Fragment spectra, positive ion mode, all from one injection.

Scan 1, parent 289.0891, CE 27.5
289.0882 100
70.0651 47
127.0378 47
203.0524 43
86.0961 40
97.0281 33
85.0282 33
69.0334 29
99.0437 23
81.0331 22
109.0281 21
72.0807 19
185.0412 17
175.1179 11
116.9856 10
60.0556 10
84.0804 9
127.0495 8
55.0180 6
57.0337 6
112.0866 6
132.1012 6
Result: Low-mass fragments fit 127.0495 C5H7N2O2+, 112.0866 C5H10N3+, 109.0281 C6H5O2+, 99.0437 C5H7O2+, 97.0281 C5H5O2+, 86.0961 C5H12N+, 85.0282 C4H5O2+, 84.0804 C5H10N+, 81.0331 C5H5O+, 72.0807 C4H10N+, 70.0651 C4H8N+, 69.0334 C4H5O+, 57.0337 C3H5O+, 55.0180 C3H3O+. Ranked ion formulas (unconfirmed): C8H13N6O6+ (score 0.16, explains 90%).

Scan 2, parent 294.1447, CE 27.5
120.0806 100 C8H10N+ (loss of C6H10N2O4)
84.0443 71 C4H6NO+
83.0602 60 C4H7N2+
276.1336 24 C14H18N3O3+ (loss of H2O)
166.0860 22 C9H12NO2+ (loss of C5H8N2O2)
277.1167 13 C14H17N2O4+ (loss of NH3)
231.1121 9 C13H15N2O2+ (loss of CH5NO2)
186.0908 7 C12H12NO+ (loss of C2H8N2O3)
56.0498 6 C3H6N+
101.0708 6 C4H9N2O+ (loss of C10H11NO3)
69.0335 5 C4H5O+
85.0285 5 C4H5O2+
230.1282 4
86.0963 4
84.0807 3
97.0282 3
70.0650 3
103.0540 3
Result: Tentatively Gln-Phe, NC(=O)CCC(N)C(=O)NC(Cc1ccccc1)C(=O)O or a related isomer (C14H19N3O4, [M+H]+). Likely class: Carboxylic acids and derivatives. Confidence 0.69.
Candidates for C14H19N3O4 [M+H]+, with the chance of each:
- Gln-Phe, NC(=O)CCC(N)C(=O)NC(Cc1ccccc1)C(=O)O (69%)
- something else (31%)

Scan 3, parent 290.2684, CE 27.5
290.2681 100 C16H36NO3+ (precursor)
132.1016 35 C6H14NO2+ (loss of C10H22O)
88.0754 32 C4H10NO+
70.0650 29 C4H8N+
150.1122 25 C6H16NO3+ (loss of C10H20)
57.0701 14 C4H9+
114.0911 11 C6H12NO+ (loss of C10H24O2)
246.2418 9 C14H32NO2+ (loss of C2H4O)
71.0853 5 C5H11+
106.0859 5 C4H12NO2+ (loss of C12H24O)
118.0859 4 C5H12NO2+ (loss of C11H24O)
228.2318 2 C14H30NO+ (loss of C2H6O2)
102.0911 1
84.0807 1
85.1008 1
56.9648 1
214.2164 1
86.0960 1
133.0294 1
Result: Tentatively decyl-tris(2-hydroxyethyl)azanium, CCCCCCCCCC[N+](CCO)(CCO)CCO or a related isomer (C16H36NO3, [M]+). Likely class: Organonitrogen compounds. Confidence 0.52.
Candidates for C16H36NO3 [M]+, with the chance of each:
- decyl-tris(2-hydroxyethyl)azanium, CCCCCCCCCC[N+](CCO)(CCO)CCO (52%)
- something else (48%)

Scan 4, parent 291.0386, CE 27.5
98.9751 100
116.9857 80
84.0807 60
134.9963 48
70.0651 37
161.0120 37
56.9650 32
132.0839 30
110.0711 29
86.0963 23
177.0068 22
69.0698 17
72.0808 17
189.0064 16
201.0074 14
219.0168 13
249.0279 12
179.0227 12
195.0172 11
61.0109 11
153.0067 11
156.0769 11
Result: Mass differences fit C2H2O to 249.0279. Low-mass fragments fit 156.0769 C6H10N3O2+, 110.0711 C5H8N3+, 86.0963 C5H12N+, 84.0807 C5H10N+, 72.0808 C4H10N+, 70.0651 C4H8N+, 69.0698 C5H9+.

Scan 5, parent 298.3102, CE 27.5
298.3098 100 C19H40NO+ (precursor)
57.0701 14 C4H9+
88.0755 14 C4H10NO+
256.2628 12 C16H34NO+ (loss of C3H6)
102.0912 7 C5H12NO+ (loss of C14H28)
130.1223 4 C7H16NO+ (loss of C12H24)
60.0809 4 C3H10N+
71.0854 4 C5H11+
74.0599 4 C3H8NO+
116.1068 3 C6H14NO+ (loss of C13H26)
69.0697 3 C5H9+
85.1011 2 C6H13+
55.0544 2 C4H7+
144.1380 2 C8H18NO+ (loss of C11H22)
83.0853 2 C6H11+
136.0616 1
158.1535 1 C9H20NO+ (loss of C10H20)
67.0542 1 C5H7+
71.0490 1 C4H7O+
81.0696 1 C6H9+
95.0850 1 C7H11+
57.0335 1
Result: Tentatively N-octylundecanamide, CCCCCCCCCCC(=O)NCCCCCCCC or a related isomer (C19H39NO, [M+H]+). Likely class: Fatty Acyls. Confidence 0.52.
Candidates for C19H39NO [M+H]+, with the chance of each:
- Hexadecanoic acid propylamide, CCCCCCCCCCCCCCCC(=O)NCCC (30%)
- N-octylundecanamide, CCCCCCCCCCC(=O)NCCCCCCCC (5%)
- nonadecanamide, CCCCCCCCCCCCCCCCCCC(N)=O (4%)
- something else (61%)

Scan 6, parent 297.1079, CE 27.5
163.0862 100 C9H11N2O+ (loss of C4H6O5)
136.0755 24 C8H10NO+ (loss of C5H7NO5)
133.0758 16 C8H9N2+ (loss of C5H8O6)
145.0758 15 C9H9N2+ (loss of C4H8O6)
88.0391 12 C3H6NO2+
123.0438 11 C7H7O2+ (loss of C6H10N2O4)
116.9857 10
165.0544 10 C9H9O3+ (loss of C4H8N2O3)
69.0335 9 C4H5O+
119.0489 9 C8H7O+ (loss of C5H10N2O5)
134.9962 9
110.0710 7
166.0719 7
98.9750 7
85.0395 7 C3H5N2O+
182.0807 7 C9H12NO3+ (loss of C4H5NO3)
91.0539 6 C7H7+
177.0067 6
57.0337 5 C3H5O+
85.0282 5 C4H5O2+
84.0806 5 C5H10N+
107.0489 5 C7H7O+ (loss of C6H10N2O5)
Result: C13H17N2O6+; most likely C13H16N2O6 as [M+H]+. No structure assigned. Confidence 0.83.
Candidates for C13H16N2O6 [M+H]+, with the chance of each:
- Aspartyltyrosine, NC(CC(=O)O)C(=O)NC(Cc1ccc(O)cc1)C(=O)O (32%)
- Tyrosyl-Aspartate, NC(Cc1ccc(O)cc1)C(=O)NC(CC(=O)O)C(=O)O (4%)
- something else (64%)

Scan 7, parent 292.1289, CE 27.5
188.0702 100 C11H10NO2+ (loss of C3H8N2O2)
146.0598 79 C9H8NO+ (loss of C5H10N2O3)
60.0445 42 C2H6NO+
205.0966 25 C11H13N2O2+ (loss of C3H5NO2)
144.0806 21 C10H10N+ (loss of C4H8N2O4)
292.1290 18 C14H18N3O4+ (precursor)
132.0805 18 C9H10N+ (loss of C5H8N2O4)
159.0917 17 C10H11N2+ (loss of C4H7NO4)
118.0650 17 C8H8N+ (loss of C6H10N2O4)
130.0650 13 C9H8N+ (loss of C5H10N2O4)
170.0598 11 C11H8NO+ (loss of C3H10N2O3)
115.0497 9 C4H7N2O2+ (loss of C10H11NO2)
110.0708 7 C5H8N3+ (loss of C9H10O4)
246.1239 7 C13H16N3O2+ (loss of CH2O2)
72.0806 7 C4H10N+
84.0442 6 C4H6NO+
84.0807 6 C5H10N+
56.9649 6
85.0395 6 C3H5N2O+
86.0963 6 C5H12N+
70.0651 5 C4H8N+
98.9751 5
Result: [M+H]+ of C14H17N3O4; probably NC(CO)C(=O)NC(Cc1c[nH]c2ccccc12)C(=O)O or a near isomer. Likely class: Carboxylic acids and derivatives. Confidence 0.73.
Candidates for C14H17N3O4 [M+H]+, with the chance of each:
- NC(CO)C(=O)NC(Cc1c[nH]c2ccccc12)C(=O)O (73%)
- something else (27%)

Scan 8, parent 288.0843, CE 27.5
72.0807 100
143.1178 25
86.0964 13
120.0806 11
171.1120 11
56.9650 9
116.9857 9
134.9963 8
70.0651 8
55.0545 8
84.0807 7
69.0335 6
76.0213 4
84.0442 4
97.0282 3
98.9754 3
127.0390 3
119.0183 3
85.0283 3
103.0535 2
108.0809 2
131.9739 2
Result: Low-mass fragments fit 143.1178 C7H15N2O+, 120.0806 C8H10N+, 86.0964 C5H12N+, 84.0807 C5H10N+, 72.0807 C4H10N+, 70.0651 C4H8N+, 69.0335 C4H5O+, 55.0545 C4H7+. Ranked ion formulas (unconfirmed): C8H19NO8P+ (score 0.18, explains 62%).

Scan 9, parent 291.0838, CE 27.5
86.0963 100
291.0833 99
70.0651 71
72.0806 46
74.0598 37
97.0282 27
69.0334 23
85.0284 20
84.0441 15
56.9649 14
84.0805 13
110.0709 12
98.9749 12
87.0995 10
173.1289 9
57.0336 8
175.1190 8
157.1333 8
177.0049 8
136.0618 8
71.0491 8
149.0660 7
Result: Low-mass fragments fit 136.0618 C5H6N5+, 110.0709 C5H8N3+, 97.0282 C5H5O2+, 86.0963 C5H12N+, 85.0284 C4H5O2+, 84.0805 C5H10N+, 84.0441 C4H6NO+, 74.0598 C3H8NO+, 72.0806 C4H10N+, 71.0491 C4H7O+, 70.0651 C4H8N+, 69.0334 C4H5O+, 57.0336 C3H5O+.

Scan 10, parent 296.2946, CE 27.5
58.0289 100 C2H4NO+
296.2949 75 C19H38NO+ (precursor)
57.0701 37 C4H9+
55.0545 33 C4H7+
69.0699 29 C5H9+
100.0759 13 C5H10NO+ (loss of C14H28)
71.0853 10 C5H11+
83.0851 9 C6H11+
114.0911 9 C6H12NO+ (loss of C13H26)
97.1009 8 C7H13+ (loss of C12H25NO)
92.1094 8
95.0856 5 C7H11+
157.9994 5
203.8666 4
96.9572 4
125.1306 4
127.8837 4
191.1292 4
53.0565 3
55.0180 3
Result: Tentative composition C19H38NO+. This spectrum alone may not be enough to confirm it. Confidence 0.63.

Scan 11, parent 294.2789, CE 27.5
58.0290 100 C2H4NO+
55.0545 79 C4H7+
69.0699 74 C5H9+
81.0698 40 C6H9+
95.0853 38 C7H11+ (loss of C12H25NO)
67.0542 34 C5H7+
294.2789 32 C19H36NO+ (precursor)
83.0854 30 C6H11+
57.0701 20 C4H9+
109.1010 17 C8H13+ (loss of C11H23NO)
114.0912 15 C6H12NO+ (loss of C13H24)
97.1010 14 C7H13+ (loss of C12H23NO)
100.0755 12 C5H10NO+ (loss of C14H26)
137.0597 12
128.1065 11 C7H14NO+ (loss of C12H22)
71.0853 10 C5H11+
93.0695 9 C7H9+
79.0540 9 C6H7+
91.0539 8 C7H7+
107.0854 7 C8H11+ (loss of C11H25NO)
86.0598 7 C4H8NO+
123.1165 7 C9H15+ (loss of C10H21NO)
Result: Likely the lipid FA 18:2 amide of methylamine (C19H35NO, [M+H]+). Confidence 0.70.

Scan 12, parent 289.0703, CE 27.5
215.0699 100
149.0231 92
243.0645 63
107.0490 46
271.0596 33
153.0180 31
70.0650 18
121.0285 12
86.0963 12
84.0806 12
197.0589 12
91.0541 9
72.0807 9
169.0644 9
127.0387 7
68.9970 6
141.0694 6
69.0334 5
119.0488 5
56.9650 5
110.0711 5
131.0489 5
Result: Mass differences fit H2O to 271.0596, CH2O2 to 243.0645, C2H2O3 to 215.0699. Low-mass fragments fit 141.0694 C11H9+, 127.0387 C6H7O3+, 107.0490 C7H7O+, 91.0541 C7H7+, 86.0963 C5H12N+, 84.0806 C5H10N+, 72.0807 C4H10N+, 70.0650 C4H8N+, 69.0334 C4H5O+.

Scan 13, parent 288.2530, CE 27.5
88.0755 100 C4H10NO+
288.2527 80 C16H34NO3+ (precursor)
74.0599 46 C3H8NO+
242.2474 30 C15H32NO+ (loss of CH2O2)
57.0701 23 C4H9+
56.0498 19 C3H6N+
71.0854 8 C5H11+
120.0655 6 C4H10NO3+ (loss of C12H24)
102.0547 5 C4H8NO2+ (loss of C12H26O)
270.2420 5 C16H32NO2+ (loss of H2O)
Result: C16H34NO3+; most likely C16H33NO3 as [M+H]+. No structure assigned. Likely class: Carboxylic acids and derivatives. Confidence 0.95.
Candidates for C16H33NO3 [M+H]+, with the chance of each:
- 2-[dodecyl(2-hydroxyethyl)amino]acetic acid, CCCCCCCCCCCCN(CCO)CC(=O)O (25%)
- something else (75%)

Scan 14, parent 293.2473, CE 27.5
81.0698 100 C6H9+
67.0543 91 C5H7+
95.0853 64 C7H11+ (loss of C12H22O2)
109.1010 21 C8H13+ (loss of C11H20O2)
79.0542 19 C6H7+
275.2002 15
69.0698 14 C5H9+
93.0698 14 C7H9+
105.0696 14 C8H9+ (loss of C11H24O2)
107.0852 13 C8H11+ (loss of C11H22O2)
55.0545 12 C4H7+
91.0540 12 C7H7+
121.1012 11 C9H13+ (loss of C10H20O2)
119.0855 11 C9H11+ (loss of C10H22O2)
133.1010 6 C10H13+ (loss of C9H20O2)
123.1168 5 C9H15+ (loss of C10H18O2)
293.2448 5 C19H33O2+ (precursor)
145.1010 5 C11H13+ (loss of C8H20O2)
57.0700 5 C4H9+
131.0853 5 C10H11+ (loss of C9H22O2)
163.1111 4 C11H15O+ (loss of C8H18O)
149.0962 4 C10H13O+ (loss of C9H20O)
Result: Tentatively the lipid FA 18:3 methyl ester (C19H32O2, [M+H]+). Confidence 0.57.

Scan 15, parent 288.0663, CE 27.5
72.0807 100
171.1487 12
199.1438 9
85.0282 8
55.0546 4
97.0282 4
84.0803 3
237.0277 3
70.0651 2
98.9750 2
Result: Low-mass fragments fit 85.0282 C4H5O2+, 72.0807 C4H10N+. Ranked ion formulas (unconfirmed): C15H11FNO4+ (score 0.33, explains 65%); C18H10NO3+ (score 0.11, explains 65%).

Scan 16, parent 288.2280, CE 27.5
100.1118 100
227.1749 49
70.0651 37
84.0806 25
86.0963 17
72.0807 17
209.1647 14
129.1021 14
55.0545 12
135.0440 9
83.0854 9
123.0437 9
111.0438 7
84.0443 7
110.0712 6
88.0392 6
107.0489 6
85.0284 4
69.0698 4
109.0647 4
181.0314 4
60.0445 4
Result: Ranked ion formulas (unconfirmed): C14H30N3O3+ (score 0.58, explains 100%). Top candidate: [M+H]+ of C14H29N3O3. Assuming C14H30N3O3+: fragments: 227.1749 C12H23N2O2+, 209.1647 C12H21N2O+, 135.0440 C8H7O2+, 129.1021 C6H13N2O+, 123.0437 C7H7O2+, 111.0438 C6H7O2+, 110.0712 C5H8N3+, 109.0647 C7H9O+, 107.0489 C7H7O+, 100.1118 C6H14N+, 88.0392 C3H6NO2+, 86.0963 C5H12N+, 85.0284 C4H5O2+, 84.0806 C5H10N+, 84.0443 C4H6NO+, 83.0854 C6H11+, 72.0807 C4H10N+, 70.0651 C4H8N+, 69.0698 C5H9+, 55.0545 C4H7+.

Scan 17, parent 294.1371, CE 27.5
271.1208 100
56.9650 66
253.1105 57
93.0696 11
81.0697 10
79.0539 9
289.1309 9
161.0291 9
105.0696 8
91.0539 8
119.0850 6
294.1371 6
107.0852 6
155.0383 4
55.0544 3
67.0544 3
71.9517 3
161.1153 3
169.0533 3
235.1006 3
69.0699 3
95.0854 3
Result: Low-mass fragments fit 119.0850 C9H11+, 107.0852 C8H11+, 105.0696 C8H9+, 93.0696 C7H9+, 91.0539 C7H7+, 81.0697 C6H9+, 79.0539 C6H7+.

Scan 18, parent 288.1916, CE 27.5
86.0962 100 C5H12N+
143.1177 47 C7H15N2O+ (loss of C6H11NO3)
75.0552 17 C2H7N2O+
72.0807 16 C4H10N+
171.1125 10 C8H15N2O2+ (loss of C5H11NO2)
69.0698 10 C5H9+
118.0861 5 C5H12NO2+ (loss of C8H14N2O2)
84.0806 5 C5H10N+
129.1019 4 C6H13N2O+ (loss of C7H13NO3)
70.0651 4
Result: Tentatively Ile-Gly-Val, CCC(C)C(N)C(=O)NCC(=O)NC(C(=O)O)C(C)C or a related isomer (C13H25N3O4, [M+H]+). Likely class: Polypeptides. Confidence 0.54.
Candidates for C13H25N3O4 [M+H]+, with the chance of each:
- Ile-Gly-Val, CCC(C)C(N)C(=O)NCC(=O)NC(C(=O)O)C(C)C (54%)
- Leu-Gly-Val, CC(C)CC(N)C(=O)NCC(=O)NC(C(=O)O)C(C)C (6%)
- something else (40%)

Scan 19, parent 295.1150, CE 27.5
150.0772 100 C6H8N5+ (loss of C5H7NO4)
107.0490 21 C7H7O+ (loss of C4H8N6O3)
84.0442 19 C4H6NO+
85.0282 8 C4H5O2+
69.0334 7 C4H5O+
130.0496 4 C5H8NO3+ (loss of C6H7N5O)
97.0282 4 C5H5O2+ (loss of C6H10N6O2)
84.0805 4 C5H10N+
70.0651 4
79.0540 4
94.0398 4
149.0595 3
120.0805 3
72.0806 3
131.0489 3
57.0338 3
123.0661 2
87.0439 2
86.0964 2
166.0863 2
Result: Tentative composition C11H15N6O4+. Confidence 0.51.

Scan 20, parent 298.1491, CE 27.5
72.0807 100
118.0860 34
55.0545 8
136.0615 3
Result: Mass differences fit C6H12O6 to 118.0860. Low-mass fragments fit 118.0860 C5H12NO2+, 72.0807 C4H10N+, 55.0545 C4H7+. Ranked ion formulas (unconfirmed): C11H24NO8+ (score 0.75, explains 87%).

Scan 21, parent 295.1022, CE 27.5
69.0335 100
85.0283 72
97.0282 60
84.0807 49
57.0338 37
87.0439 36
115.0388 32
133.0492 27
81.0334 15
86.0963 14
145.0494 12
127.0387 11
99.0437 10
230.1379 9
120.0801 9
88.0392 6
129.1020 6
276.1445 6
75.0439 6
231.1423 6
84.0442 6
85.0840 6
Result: Mass differences fit C6H10O5 to 133.0492, C6H12O6 to 115.0388. Low-mass fragments fit 145.0494 C6H9O4+, 133.0492 C5H9O4+, 129.1020 C6H13N2O+, 127.0387 C6H7O3+, 115.0388 C5H7O3+, 99.0437 C5H7O2+, 97.0282 C5H5O2+, 88.0392 C3H6NO2+, 87.0439 C4H7O2+, 86.0963 C5H12N+, 85.0283 C4H5O2+, 84.0807 C5H10N+, 84.0442 C4H6NO+, 81.0334 C5H5O+, 75.0439 C3H7O2+, 69.0335 C4H5O+, 57.0338 C3H5O+.

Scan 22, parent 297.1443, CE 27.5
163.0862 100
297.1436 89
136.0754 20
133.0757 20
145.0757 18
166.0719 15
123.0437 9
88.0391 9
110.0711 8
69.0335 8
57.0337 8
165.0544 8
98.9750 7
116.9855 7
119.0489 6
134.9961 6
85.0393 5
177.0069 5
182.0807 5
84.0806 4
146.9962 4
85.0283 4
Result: Ranked ion formulas (unconfirmed): C14H21N2O5+ (score 0.87, explains 71%). Top candidate: [M+H]+ of C14H20N2O5. Assuming C14H21N2O5+: fragments: 182.0807 C9H12NO3+, 165.0544 C9H9O3+, 163.0862 C9H11N2O+, 145.0757 C9H9N2+, 136.0754 C8H10NO+, 133.0757 C8H9N2+, 123.0437 C7H7O2+, 119.0489 C8H7O+, 88.0391 C3H6NO2+, 85.0393 C3H5N2O+, 85.0283 C4H5O2+, 84.0806 C5H10N+, 69.0335 C4H5O+, 57.0337 C3H5O+.

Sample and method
Study organism: Manihot esculenta
Acquired on: Q Exactive
Project: Reference metabolome of Manihot esculenta, several tissues, redundant spectra removed
